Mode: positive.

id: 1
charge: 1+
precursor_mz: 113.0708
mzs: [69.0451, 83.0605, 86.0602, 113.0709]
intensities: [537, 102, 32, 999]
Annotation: Ion C5H9N2O+, likely [M+H]+ of C5H8N2O; structure open. Confidence 0.85. RT = 5.8 min.
Chance of each structure for C5H8N2O [M+H]+: 19% OCCn1ccnc1; 81% other
Peak formulas, by exact mass: 113.0709 C5H9N2O+ (precursor); 86.0602 C4H8NO+ (HCN lost); 83.0605 C4H7N2+ (CH2O lost); 69.0451 C3H5N2+ (C2H4O lost)

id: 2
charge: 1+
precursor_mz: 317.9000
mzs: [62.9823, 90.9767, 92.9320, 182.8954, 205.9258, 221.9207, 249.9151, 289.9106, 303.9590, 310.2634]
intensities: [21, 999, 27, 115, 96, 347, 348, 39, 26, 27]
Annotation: Likely inorganic or metal-containing ion. Confidence 0.80. RT = 5.8 min

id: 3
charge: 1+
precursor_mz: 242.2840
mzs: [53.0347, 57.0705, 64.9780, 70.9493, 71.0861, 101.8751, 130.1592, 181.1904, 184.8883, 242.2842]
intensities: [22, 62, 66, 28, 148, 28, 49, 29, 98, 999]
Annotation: The ion is C16H36N+. RT = 5.8 min

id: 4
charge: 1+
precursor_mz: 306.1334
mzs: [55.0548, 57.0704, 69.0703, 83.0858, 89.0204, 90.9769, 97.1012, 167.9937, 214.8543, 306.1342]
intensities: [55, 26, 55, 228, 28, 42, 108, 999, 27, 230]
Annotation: Ion formula probably C17H24NS2+. Confidence 0.51. RT = 5.8 min.
Peak formulas, by exact mass: 306.1342 C17H24NS2+ (precursor); 167.9937 C7H6NS2+ (C10H18 lost); 97.1012 C7H13+; 83.0858 C6H11+; 69.0703 C5H9+; 55.0548 C4H7+

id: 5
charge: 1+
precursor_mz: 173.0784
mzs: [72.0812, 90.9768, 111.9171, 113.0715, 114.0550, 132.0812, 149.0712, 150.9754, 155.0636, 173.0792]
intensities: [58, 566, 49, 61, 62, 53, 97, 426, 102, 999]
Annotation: Unknown. RT = 5.8 min

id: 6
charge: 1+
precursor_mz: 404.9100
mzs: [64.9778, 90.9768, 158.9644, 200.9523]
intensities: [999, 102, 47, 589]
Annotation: Likely inorganic or metal-containing ion. Confidence 0.80. RT = 5.8 min

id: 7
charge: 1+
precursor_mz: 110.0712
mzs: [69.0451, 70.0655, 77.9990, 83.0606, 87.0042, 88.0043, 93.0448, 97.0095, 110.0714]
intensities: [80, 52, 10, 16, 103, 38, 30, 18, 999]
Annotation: The ion is C5H8N3+. Confidence 1.00. RT = 5.9 min.
Peak formulas, by exact mass: 110.0714 C5H8N3+ (precursor); 93.0448 C5H5N2+ (NH3 lost); 83.0606 C4H7N2+ (HCN lost); 70.0655 C4H8N+ (CN2 lost); 69.0451 C3H5N2+ (C2H3N lost)

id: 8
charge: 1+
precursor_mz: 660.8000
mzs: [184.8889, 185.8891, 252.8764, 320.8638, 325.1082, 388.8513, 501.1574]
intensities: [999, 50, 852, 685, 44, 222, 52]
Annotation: Likely inorganic or metal-containing ion. Confidence 0.80. RT = 5.9 min

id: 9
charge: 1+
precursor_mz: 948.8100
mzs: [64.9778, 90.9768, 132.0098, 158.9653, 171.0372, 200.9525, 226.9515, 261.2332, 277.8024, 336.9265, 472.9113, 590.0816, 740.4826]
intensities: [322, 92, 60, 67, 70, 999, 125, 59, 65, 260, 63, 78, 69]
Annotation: Probably not a sample metabolite as such: salt cluster ion, C12H14N2O28Na12K+. Confidence 0.61. RT = 5.9 min

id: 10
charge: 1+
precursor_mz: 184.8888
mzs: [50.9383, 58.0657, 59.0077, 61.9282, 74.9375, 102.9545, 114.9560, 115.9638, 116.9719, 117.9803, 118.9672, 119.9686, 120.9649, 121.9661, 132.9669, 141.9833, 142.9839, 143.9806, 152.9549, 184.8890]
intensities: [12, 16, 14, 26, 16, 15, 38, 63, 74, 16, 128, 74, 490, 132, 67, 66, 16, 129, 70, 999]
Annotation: Likely inorganic or metal-containing ion. Confidence 0.80. RT = 5.9 min

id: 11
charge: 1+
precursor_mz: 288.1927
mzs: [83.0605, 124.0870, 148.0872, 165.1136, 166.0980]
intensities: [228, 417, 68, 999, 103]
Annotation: Unassigned. RT = 5.9 min

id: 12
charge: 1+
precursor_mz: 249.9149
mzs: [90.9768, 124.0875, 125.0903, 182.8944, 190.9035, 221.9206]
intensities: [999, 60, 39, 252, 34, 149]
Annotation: Likely inorganic or metal-containing ion. Confidence 0.80. RT = 5.9 min

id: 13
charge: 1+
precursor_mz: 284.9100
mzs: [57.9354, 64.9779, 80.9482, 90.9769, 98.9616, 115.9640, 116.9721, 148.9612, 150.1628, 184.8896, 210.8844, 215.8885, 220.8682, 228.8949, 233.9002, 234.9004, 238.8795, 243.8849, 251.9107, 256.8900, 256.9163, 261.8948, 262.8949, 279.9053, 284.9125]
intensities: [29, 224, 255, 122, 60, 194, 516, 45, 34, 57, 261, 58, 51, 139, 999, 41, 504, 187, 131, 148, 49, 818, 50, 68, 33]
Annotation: Likely inorganic or metal-containing ion. Confidence 0.80. RT = 5.9 min

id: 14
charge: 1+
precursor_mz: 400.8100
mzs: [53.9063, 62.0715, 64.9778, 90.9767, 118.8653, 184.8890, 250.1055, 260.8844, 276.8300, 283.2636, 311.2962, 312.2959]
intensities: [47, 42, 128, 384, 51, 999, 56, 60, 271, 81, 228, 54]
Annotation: Likely inorganic or metal-containing ion. Confidence 0.80. RT = 5.9 min

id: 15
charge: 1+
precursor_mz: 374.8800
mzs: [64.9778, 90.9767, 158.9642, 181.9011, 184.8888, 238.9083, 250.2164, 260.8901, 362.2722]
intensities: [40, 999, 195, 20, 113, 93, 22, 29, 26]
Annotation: Likely inorganic or metal-containing ion. Confidence 0.80. RT = 5.9 min

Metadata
Acquired on: Q Exactive
Run type: blank
Data set: ONR Primary - Rat - fecal
Repository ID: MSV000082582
